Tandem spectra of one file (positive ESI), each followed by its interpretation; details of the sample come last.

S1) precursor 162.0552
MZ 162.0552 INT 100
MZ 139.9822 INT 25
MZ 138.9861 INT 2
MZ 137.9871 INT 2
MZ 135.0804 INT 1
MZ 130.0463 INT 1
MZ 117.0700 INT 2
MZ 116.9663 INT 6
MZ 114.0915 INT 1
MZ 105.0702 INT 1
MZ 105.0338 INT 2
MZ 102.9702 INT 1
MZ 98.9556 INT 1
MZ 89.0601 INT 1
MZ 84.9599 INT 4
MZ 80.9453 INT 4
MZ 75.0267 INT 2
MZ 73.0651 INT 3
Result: Tentative composition C9H8NO2+. This scan alone may not settle the call. RT 120 s.

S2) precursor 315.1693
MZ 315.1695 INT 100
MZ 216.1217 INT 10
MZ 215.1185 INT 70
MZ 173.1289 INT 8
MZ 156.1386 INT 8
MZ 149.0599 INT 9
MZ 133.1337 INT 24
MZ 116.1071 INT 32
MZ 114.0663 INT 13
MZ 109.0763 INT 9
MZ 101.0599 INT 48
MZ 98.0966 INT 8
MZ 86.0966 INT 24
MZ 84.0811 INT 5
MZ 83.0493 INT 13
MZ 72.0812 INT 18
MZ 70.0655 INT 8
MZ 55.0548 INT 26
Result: Fragments with one fitting formula: 133.1337 C6H17N2O+, 86.0966 C5H12N+, 55.0548 C4H7+. Often a marker: 86.0966 (leucine or isoleucine immonium); isomers are possible. Candidate ion formulas, none certain: C18H23N2O3+ 0.54. Top candidate: [M+H]+ of C18H22N2O3. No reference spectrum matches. RT 120 s.

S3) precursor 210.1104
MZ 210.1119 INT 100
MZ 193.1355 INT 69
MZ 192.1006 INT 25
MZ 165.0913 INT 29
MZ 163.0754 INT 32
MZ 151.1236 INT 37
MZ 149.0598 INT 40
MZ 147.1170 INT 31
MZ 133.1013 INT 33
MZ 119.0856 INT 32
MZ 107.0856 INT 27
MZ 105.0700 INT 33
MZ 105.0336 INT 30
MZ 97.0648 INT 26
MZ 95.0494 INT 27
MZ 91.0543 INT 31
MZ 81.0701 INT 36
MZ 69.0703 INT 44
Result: Precursor loses H2O to 192.1006. C9H17NNaO3+; most likely C9H17NO3 as [M+Na]+. No structure assigned. Another ion of the same compound would help confirm this. Confidence 0.91. RT 117 s.

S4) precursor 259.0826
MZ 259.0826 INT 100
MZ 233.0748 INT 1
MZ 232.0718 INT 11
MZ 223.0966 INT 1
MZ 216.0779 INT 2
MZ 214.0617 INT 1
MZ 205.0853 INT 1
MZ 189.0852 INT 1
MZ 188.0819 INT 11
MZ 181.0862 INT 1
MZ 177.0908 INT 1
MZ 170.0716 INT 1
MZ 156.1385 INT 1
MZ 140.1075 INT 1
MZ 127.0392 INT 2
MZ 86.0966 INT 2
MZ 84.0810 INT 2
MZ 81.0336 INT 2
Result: Precursor loses HCN to 232.0718, HNCO to 216.0779, CH3NO to 214.0617. C12H11N4O3+; most likely C12H10N4O3 as [M+H]+. No structure assigned. Class: Pteridines and derivatives. Confidence 0.75. RT 116 s.
Candidates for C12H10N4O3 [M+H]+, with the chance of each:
  8-methoxy-7-methyl-1H-benzo[g]pteridine-2,4-dione, COc1cc2nc3[nH]c(=O)[nH]c(=O)c3nc2cc1C (0.05)
  Cc1cc2[nH]c3nc(=O)[nH]c(=O)c-3nc2c(O)c1C (in silico) (0.04)
  9-hydroxy-7,8-dimethyl-1H-benzo[g]pteridine-2,4-dione, Cc1cc2nc3c(=O)[nH]c(=O)nc-3[nH]c2c(O)c1C (in silico) (0.03)
  none of these (0.88)

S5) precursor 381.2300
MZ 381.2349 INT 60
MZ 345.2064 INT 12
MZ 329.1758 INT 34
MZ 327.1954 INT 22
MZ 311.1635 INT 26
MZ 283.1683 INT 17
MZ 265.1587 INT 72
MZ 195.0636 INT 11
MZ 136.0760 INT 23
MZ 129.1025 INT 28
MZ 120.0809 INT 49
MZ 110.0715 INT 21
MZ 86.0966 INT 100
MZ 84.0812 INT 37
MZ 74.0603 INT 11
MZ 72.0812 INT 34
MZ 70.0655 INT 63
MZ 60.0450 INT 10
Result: Fragments with one fitting formula: 120.0809 C8H10N+, 86.0966 C5H12N+, 70.0655 C4H8N+. Often a marker: 120.0809 (phenylalanine immonium), 86.0966 (leucine or isoleucine immonium), 70.0655 (proline immonium); isomers are possible. No confident formula. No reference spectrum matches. RT 117 s.

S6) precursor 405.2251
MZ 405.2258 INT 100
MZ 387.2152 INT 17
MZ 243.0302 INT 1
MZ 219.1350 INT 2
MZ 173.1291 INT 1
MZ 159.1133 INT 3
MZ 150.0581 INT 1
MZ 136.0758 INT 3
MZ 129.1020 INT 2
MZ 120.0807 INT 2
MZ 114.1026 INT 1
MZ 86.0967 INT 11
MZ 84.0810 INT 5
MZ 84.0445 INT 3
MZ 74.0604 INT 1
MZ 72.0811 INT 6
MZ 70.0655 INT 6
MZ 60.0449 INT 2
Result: Precursor loses H2O to 387.2152. Fragments with one fitting formula: 86.0967 C5H12N+, 72.0811 C4H10N+, 70.0655 C4H8N+. Often a marker: 86.0967 (leucine or isoleucine immonium), 70.0655 (proline immonium); isomers are possible. Candidate ion formulas, none certain: C18H33N2O8+ 0.12. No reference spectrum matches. RT 119 s.

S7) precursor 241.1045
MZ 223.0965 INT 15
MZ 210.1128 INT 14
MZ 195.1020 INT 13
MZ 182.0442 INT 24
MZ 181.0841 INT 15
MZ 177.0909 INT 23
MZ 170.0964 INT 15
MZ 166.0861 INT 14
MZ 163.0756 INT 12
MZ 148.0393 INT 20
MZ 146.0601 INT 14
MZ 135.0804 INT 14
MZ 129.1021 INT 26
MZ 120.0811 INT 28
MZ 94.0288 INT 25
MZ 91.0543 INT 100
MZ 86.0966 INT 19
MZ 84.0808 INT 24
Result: Precursor loses C2H4O2 to 181.0841. Fragments with one fitting formula: 120.0811 C8H10N+, 91.0543 C7H7+, 84.0808 C5H10N+. Often a marker: 120.0811 (phenylalanine immonium), 91.0543 (benzyl or tropylium), 84.0808 (lysine or pipecolate immonium); isomers are possible. No confident formula. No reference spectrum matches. RT 123 s.

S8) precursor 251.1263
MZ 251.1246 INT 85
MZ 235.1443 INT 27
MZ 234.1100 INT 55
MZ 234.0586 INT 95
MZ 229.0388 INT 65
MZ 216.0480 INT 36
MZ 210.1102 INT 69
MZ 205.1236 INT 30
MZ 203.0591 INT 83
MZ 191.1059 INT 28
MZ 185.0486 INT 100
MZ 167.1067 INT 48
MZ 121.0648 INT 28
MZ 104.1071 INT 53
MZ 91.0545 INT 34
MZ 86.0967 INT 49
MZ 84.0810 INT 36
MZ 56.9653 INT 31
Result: Precursor loses C2H4O2 to 191.1059. Fragments with one fitting formula: 104.1071 C5H14NO+, 86.0967 C5H12N+, 84.0810 C5H10N+. Often a marker: 104.1071 (choline), 86.0967 (leucine or isoleucine immonium), 84.0810 (lysine or pipecolate immonium); isomers are possible. No confident formula. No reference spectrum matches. RT 117 s.

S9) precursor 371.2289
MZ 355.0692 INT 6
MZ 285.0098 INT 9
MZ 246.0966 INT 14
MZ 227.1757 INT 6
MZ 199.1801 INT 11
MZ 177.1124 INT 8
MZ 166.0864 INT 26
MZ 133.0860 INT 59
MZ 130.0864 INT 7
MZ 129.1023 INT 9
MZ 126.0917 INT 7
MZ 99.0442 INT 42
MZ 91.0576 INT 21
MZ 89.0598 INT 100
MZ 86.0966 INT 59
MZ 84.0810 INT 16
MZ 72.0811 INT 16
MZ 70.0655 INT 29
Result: Tentative composition C17H31N4O5+. This spectrum alone may not be enough to confirm it. Confidence 0.64. RT 122 s.

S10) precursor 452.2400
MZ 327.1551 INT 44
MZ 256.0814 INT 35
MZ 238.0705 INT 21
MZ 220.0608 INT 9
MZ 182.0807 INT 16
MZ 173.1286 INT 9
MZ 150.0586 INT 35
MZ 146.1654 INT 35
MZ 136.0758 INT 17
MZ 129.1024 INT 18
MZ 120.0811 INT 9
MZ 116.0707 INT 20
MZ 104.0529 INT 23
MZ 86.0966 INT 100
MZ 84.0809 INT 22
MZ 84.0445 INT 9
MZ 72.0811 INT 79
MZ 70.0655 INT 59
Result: Fragments with one fitting formula: 86.0966 C5H12N+, 72.0811 C4H10N+, 70.0655 C4H8N+. Often a marker: 86.0966 (leucine or isoleucine immonium), 70.0655 (proline immonium); isomers are possible. Candidate ion formulas, none certain: C23H38N3O2S2+ 0.11. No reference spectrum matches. RT 119 s.

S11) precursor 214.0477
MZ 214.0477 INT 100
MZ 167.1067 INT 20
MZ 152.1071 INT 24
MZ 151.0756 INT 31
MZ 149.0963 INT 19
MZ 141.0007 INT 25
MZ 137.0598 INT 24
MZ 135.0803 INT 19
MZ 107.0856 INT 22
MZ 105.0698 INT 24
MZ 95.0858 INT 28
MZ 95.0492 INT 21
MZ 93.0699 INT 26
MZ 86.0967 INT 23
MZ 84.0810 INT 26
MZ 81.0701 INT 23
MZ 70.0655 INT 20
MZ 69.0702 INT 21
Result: Tentative composition C10H9NNaO3+. This scan alone may not settle the call. Much of the strong signal is not assigned to this ion. RT 122 s.

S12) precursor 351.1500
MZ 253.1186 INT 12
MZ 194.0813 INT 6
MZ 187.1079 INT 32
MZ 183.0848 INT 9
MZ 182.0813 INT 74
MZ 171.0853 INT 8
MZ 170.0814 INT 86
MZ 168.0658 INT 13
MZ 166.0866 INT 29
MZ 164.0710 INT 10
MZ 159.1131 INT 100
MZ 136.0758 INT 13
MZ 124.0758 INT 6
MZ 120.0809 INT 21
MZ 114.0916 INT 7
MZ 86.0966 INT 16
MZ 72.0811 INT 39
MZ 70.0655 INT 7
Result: Fragments with one fitting formula: 120.0809 C8H10N+, 86.0966 C5H12N+, 72.0811 C4H10N+. Often a marker: 120.0809 (phenylalanine immonium), 86.0966 (leucine or isoleucine immonium); isomers are possible. Candidate ion formulas, none certain: C12H23N4O8+ 0.13. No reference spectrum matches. RT 124 s.

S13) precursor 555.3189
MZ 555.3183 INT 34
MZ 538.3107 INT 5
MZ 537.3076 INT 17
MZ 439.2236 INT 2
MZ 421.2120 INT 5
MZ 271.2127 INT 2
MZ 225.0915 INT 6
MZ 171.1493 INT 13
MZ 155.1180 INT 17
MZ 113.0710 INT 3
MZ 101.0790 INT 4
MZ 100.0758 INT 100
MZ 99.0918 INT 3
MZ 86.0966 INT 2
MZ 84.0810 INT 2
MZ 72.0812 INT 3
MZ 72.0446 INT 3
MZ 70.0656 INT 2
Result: Precursor loses H2O to 537.3076. Tentative composition C30H43N4O6+. This scan alone may not settle the call. Confidence 0.68. RT 120 s.

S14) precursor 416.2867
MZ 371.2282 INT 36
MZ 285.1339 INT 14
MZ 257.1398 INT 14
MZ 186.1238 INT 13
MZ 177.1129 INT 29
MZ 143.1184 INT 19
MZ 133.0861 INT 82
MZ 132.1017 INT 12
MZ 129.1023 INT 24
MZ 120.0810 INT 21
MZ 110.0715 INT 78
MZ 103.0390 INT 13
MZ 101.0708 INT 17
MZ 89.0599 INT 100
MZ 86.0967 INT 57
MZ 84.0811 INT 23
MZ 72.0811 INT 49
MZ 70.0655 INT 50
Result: Precursor loses C2H7N to 371.2282. Tentative composition C18H42NO9+. Class: Organooxygen compounds. This scan alone may not settle the call. Confidence 0.78. RT 122 s.

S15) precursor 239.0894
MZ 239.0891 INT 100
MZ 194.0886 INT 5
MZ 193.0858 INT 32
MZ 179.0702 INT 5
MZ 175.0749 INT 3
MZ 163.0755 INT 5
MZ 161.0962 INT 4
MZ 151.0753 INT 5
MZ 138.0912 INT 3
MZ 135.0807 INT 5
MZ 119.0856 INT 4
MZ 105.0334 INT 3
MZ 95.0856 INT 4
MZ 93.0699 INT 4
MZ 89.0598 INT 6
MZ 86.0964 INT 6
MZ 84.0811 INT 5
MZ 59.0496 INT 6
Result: Precursor loses CH2O2 + H2O to 175.0749. Fragments with one fitting formula: 89.0598 C4H9O2+, 86.0964 C5H12N+, 59.0496 C3H7O+. Often a marker: 89.0598 (polyethylene glycol unit), 86.0964 (leucine or isoleucine immonium); isomers are possible. No confident formula. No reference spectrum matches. RT 120 s.

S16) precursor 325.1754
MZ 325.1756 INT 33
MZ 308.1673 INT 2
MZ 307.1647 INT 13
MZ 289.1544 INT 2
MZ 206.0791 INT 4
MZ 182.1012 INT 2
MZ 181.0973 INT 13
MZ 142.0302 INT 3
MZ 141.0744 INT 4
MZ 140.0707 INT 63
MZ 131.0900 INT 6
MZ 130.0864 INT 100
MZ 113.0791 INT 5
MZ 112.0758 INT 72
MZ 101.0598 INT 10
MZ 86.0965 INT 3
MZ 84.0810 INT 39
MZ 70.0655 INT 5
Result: Precursor loses H2O to 307.1647. Tentative composition C16H25N2O5+. Confidence 0.63. RT 120 s.

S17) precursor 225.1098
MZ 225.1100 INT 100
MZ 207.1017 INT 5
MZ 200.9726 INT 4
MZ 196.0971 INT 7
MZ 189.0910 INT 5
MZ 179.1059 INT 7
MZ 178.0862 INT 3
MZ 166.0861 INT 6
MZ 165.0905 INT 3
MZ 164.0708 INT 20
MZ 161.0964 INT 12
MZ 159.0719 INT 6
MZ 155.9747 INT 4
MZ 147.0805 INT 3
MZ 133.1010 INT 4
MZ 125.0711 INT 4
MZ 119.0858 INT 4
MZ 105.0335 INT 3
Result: No confident formula. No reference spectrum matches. RT 117 s.

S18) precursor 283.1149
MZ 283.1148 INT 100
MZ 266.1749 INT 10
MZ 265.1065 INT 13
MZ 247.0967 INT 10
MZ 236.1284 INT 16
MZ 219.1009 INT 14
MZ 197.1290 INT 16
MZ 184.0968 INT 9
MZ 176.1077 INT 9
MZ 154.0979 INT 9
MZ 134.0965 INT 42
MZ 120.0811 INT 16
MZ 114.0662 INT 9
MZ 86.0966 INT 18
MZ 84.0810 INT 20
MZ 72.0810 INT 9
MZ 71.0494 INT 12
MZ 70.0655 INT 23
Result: Fragments with one fitting formula: 134.0965 C9H12N+, 84.0810 C5H10N+, 70.0655 C4H8N+. Often a marker: 84.0810 (lysine or pipecolate immonium), 70.0655 (proline immonium); isomers are possible. No confident formula. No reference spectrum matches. RT 124 s.

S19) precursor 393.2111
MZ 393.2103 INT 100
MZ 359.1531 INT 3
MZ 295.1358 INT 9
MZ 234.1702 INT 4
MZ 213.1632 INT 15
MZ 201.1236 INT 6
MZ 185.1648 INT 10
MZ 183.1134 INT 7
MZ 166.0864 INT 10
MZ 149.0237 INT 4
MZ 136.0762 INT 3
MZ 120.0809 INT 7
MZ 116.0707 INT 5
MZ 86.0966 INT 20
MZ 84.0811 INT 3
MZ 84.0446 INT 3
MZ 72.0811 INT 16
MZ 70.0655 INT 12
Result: Tentative composition C17H30N4NaO5+. This spectrum alone may not be enough to confirm it. Confidence 0.61. RT 122 s.

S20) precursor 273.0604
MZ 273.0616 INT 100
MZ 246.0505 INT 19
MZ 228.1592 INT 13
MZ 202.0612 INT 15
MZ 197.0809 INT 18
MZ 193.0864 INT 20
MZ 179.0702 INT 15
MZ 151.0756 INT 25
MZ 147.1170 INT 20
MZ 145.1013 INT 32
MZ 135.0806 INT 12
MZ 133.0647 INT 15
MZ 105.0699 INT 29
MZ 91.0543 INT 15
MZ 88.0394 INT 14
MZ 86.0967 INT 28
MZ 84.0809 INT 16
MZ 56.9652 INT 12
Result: Precursor loses HCN to 246.0505. Tentative composition C12H9N4O4+. This scan alone may not settle the call. RT 115 s.

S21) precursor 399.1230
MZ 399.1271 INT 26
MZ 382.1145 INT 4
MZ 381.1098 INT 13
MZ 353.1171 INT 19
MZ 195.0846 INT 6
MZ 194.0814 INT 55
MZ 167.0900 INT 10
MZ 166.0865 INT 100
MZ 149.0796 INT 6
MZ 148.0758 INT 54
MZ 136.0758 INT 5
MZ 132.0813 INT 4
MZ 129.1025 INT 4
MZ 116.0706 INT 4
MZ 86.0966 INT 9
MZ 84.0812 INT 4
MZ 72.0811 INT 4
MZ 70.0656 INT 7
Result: Precursor loses CH2O2 to 353.1171. Fragments with one fitting formula: 86.0966 C5H12N+, 70.0656 C4H8N+. Candidate ion formulas, none certain: C17H23N2O7S+ 0.29. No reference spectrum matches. RT 122 s.

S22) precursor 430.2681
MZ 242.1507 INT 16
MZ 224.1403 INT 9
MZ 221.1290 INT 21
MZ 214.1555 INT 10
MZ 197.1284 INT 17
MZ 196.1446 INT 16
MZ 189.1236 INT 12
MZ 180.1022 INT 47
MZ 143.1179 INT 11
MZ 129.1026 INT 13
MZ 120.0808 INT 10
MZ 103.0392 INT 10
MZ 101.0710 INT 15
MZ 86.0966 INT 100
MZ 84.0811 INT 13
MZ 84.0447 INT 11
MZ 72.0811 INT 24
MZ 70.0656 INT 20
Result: Tentative composition C19H36N5O6+. This scan alone may not settle the call. Confidence 0.76. RT 123 s.

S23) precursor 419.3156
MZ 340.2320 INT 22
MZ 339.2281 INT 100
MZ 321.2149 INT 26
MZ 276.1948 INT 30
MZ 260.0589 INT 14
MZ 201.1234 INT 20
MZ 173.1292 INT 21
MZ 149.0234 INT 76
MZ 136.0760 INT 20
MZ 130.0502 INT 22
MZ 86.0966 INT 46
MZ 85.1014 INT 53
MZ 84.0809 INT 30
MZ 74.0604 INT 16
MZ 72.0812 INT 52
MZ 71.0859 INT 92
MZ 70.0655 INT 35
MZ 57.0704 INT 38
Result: Fragments with one fitting formula: 85.1014 C6H13+, 72.0812 C4H10N+, 71.0859 C5H11+. No confident formula. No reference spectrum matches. RT 118 s.

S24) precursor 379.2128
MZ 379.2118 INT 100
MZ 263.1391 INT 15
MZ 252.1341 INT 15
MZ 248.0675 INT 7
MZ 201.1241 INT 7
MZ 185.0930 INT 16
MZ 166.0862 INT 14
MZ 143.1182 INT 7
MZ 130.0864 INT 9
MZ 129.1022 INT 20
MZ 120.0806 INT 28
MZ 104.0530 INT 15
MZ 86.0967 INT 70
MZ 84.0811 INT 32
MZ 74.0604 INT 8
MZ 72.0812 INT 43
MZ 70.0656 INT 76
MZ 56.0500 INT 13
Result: Fragments with one fitting formula: 86.0967 C5H12N+, 72.0812 C4H10N+, 70.0656 C4H8N+. Often a marker: 86.0967 (leucine or isoleucine immonium), 70.0656 (proline immonium); isomers are possible. No confident formula. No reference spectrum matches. RT 118 s.

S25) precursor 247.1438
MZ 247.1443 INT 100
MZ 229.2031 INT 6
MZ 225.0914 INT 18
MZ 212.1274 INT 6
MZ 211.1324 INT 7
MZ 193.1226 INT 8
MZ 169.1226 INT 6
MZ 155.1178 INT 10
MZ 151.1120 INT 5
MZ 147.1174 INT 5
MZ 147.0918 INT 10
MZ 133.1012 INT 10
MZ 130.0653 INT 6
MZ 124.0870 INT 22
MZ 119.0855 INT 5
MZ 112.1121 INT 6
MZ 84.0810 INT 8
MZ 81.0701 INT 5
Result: Ion formula C14H19N2O2+; adduct and structure open. This scan alone may not settle the call. Confidence 0.97. RT 123 s.

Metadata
Species: Rattus norvegicus
MS platform: Q Exactive
Preparation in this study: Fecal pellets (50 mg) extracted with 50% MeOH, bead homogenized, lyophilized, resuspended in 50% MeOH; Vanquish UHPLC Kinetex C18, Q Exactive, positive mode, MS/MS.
Sample: material: feces
Project: ONR RatStudy
Tags: Sleep Deprivation
